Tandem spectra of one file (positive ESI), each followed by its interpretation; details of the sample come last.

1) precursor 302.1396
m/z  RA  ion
148.0040  999
302.1406  409  precursor
287.2838  92
265.2034  79
72.0060  76
155.1023  75
239.1219  75
85.9108  73
125.0965  70  C8H13O+
204.1301  70
73.8982  69
78.0644  59
Call: Tentative composition C12H25NNaO4S+. Estimated probability 0.64. RT = 2042 s.
Chance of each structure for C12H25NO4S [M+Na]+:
  Tau-C10:0, CCCCCCCCCC(=O)NCCS(=O)(=O)O 8%
  other 92%

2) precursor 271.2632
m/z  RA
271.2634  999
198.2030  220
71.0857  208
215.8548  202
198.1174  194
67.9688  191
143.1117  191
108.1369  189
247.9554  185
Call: Composition C17H35O2+; not identified further. A better scan would help confirm this. RT = 2081 s

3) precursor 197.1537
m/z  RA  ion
197.1540  999  precursor
173.9853  332
141.0912  316  C8H13O2+ loss of C4H8
57.0702  275  C4H9+
155.9745  260
95.0857  246  C7H11+
123.0806  222  C8H11O+ loss of C4H10O
109.1014  220  C8H13+ loss of C4H8O2
151.1122  203  C10H15O+ loss of C2H6O
123.1170  168  C9H15+ loss of C3H6O2
151.1483  149  C11H19+ loss of CH2O2
179.1064  147
81.0701  144  C6H9+
179.1434  138  C12H19O+ loss of H2O
168.9722  116
150.9690  116
121.1017  112  C9H13+ loss of C3H8O2
161.1330  109  C12H17+ loss of 2 H2O
Call: Composition C12H21O2+; not identified further. Estimated probability 1.00. RT = 2086 s

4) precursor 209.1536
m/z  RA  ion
209.1537  999  precursor
191.1799  259
95.0855  221  C7H11+
153.1274  217  C10H17O+ loss of C3H4O
135.1170  216  C10H15+ loss of C3H6O2
107.0855  167  C8H11+
153.0910  161  C9H13O2+ loss of C4H8
191.1433  157  C13H19O+ loss of H2O
121.1012  140  C9H13+ loss of C4H8O2
149.0965  136  C10H13O+ loss of C3H8O
149.1328  128  C11H17+ loss of C2H4O2
109.1012  120  C8H13+
135.0805  114  C9H11O+ loss of C4H10O
81.0699  95  C6H9+
173.1321  90  C13H17+ loss of 2 H2O
125.0964  81  C8H13O+ loss of C5H8O
191.1066  80
139.0390  79
Call: Composition C13H21O2+; not identified further. Estimated probability 1.00. RT = 2111 s

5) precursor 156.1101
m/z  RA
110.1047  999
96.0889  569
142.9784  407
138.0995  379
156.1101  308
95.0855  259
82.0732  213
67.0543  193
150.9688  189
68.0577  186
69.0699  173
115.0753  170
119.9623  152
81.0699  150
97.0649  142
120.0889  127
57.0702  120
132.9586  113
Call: Composition C9H15O2+; not identified further. What was isolated is the M+1 isotope of that ion. RT = 2194 s

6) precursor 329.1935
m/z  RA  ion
329.1935  999  precursor
98.9842  409
229.1047  264  C9H18NaO5+
207.2083  67
111.9710  65
195.0851  58
161.8845  56
Call: Tentative composition C15H30NaO6+. Estimated probability 0.58. RT = 2063 s

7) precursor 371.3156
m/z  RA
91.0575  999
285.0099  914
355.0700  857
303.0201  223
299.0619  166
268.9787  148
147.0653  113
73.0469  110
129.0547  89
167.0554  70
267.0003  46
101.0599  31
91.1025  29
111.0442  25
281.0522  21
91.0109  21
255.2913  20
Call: Composition C22H43O4+; not identified further. Some main peaks are unassigned, so the spectrum may be mixed. RT = 2274 s

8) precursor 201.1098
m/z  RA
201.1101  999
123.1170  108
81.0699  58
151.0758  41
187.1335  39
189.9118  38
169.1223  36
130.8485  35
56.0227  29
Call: Tentative composition C8H18NaO4+. This spectrum alone may not be enough to confirm it. RT = 2048 s

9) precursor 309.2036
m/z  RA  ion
309.2037  999  precursor
59.0494  220  C3H7O+
117.0910  102  C6H13O2+
145.0878  62
Call: C16H30NaO4+; most likely C16H30O4 as [M+Na]+. No structure assigned. This ion alone may not settle the call. Estimated probability 0.71. RT = 2057 s

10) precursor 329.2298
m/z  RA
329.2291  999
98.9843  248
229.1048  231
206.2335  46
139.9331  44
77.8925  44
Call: Tentative formulas, best first: C16H34NaO5+ (61% of fragment height). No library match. RT = 2067 s

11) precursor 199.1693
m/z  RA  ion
111.1169  999  C8H15+ loss of C4H8O2
69.0700  818  C5H9+
175.9852  244
83.0856  174  C6H11+
55.0545  115  C4H7+
181.1588  109  C12H21O+ loss of H2O
163.1482  106  C12H19+ loss of 2 H2O
97.1012  102  C7H13+
121.1011  92  C9H13+ loss of C3H10O2
199.1691  88  precursor
181.1222  72
57.0702  70  C4H9+
107.0856  70  C8H11+ loss of C4H12O2
123.0802  62
95.0856  61  C7H11+
116.9719  61
93.0700  53  C7H9+
131.9955  51
Call: C12H23O2+; most likely C12H22O2 as [M+H]+. No structure assigned. Estimated probability 0.82. RT = 2118 s

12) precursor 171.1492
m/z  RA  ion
171.1494  999  precursor
89.0709  412  C3H9N2O+ loss of C6H10
154.0863  361
83.0855  217  C6H11+ loss of C3H8N2O
72.0445  203  C3H6NO+ loss of C6H13N
69.0700  165  C5H9+
107.0856  163  C8H11+ loss of CH8N2O
125.0961  151  C8H13O+ loss of CH6N2
153.1022  141
111.0805  134  C7H11O+ loss of C2H8N2
153.1275  127
135.1171  122
135.0808  108
97.0649  104  C6H9O+ loss of C3H10N2
95.0798  93
Call: C9H19N2O+; most likely C9H18N2O as [M+H]+. No structure assigned. Estimated probability 0.80. RT = 2059 s

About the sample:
Listed for the study as a whole: Synechococcus, environmental samples
Mass spectrometer: Q Exactive HF
Preparation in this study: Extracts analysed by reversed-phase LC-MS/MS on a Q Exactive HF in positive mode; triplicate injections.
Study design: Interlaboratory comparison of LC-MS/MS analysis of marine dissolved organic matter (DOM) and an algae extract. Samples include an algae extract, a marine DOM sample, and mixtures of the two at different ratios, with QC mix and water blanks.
Method: positive mode LC-MS/MS, Q Exactive HF
Material: marine dissolved organic matter
Title: DOM Interlab-LCMS 2021 - Lab24
